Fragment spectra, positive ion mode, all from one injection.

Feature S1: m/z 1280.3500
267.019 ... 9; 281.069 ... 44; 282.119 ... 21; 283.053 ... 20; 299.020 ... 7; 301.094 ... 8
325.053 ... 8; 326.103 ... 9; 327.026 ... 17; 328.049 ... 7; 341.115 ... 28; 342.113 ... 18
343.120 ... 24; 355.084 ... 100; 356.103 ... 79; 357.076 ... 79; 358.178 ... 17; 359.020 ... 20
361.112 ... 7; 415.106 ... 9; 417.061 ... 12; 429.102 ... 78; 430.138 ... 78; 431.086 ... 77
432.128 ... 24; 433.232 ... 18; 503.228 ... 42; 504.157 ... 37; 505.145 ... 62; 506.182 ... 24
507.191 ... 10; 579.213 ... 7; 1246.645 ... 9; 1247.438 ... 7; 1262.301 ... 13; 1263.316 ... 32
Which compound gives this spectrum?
Likely siloxane background ion. This scan alone may not settle the call. (p = 0.93). tR 26.2 min.

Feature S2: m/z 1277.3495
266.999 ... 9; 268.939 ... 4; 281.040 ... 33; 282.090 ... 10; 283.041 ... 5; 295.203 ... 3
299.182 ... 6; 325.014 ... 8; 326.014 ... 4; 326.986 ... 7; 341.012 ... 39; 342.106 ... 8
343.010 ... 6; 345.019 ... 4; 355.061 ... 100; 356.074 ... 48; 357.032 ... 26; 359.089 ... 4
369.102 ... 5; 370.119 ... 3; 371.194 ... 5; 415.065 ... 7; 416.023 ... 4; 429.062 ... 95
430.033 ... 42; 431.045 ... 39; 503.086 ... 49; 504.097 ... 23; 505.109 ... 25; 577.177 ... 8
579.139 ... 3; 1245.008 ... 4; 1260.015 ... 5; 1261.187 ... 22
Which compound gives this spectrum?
Likely siloxane background ion. This scan alone may not settle the call. (p = 0.93). tR 26.2 min.

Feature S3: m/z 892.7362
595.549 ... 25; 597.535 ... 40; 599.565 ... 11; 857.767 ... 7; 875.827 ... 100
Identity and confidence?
Tentative composition C57H98NO6+. Much of the strong signal is not assigned to this ion. tR 26.1 min.

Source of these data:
Source: Homo sapiens
MS platform: LTQ Velos ETD
Study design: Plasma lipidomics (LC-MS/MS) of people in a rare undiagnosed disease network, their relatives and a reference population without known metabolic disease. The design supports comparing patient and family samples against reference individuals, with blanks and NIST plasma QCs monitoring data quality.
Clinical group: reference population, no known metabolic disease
Method: LC-MS/MS lipidomics positive mode
Material: blood plasma
Project: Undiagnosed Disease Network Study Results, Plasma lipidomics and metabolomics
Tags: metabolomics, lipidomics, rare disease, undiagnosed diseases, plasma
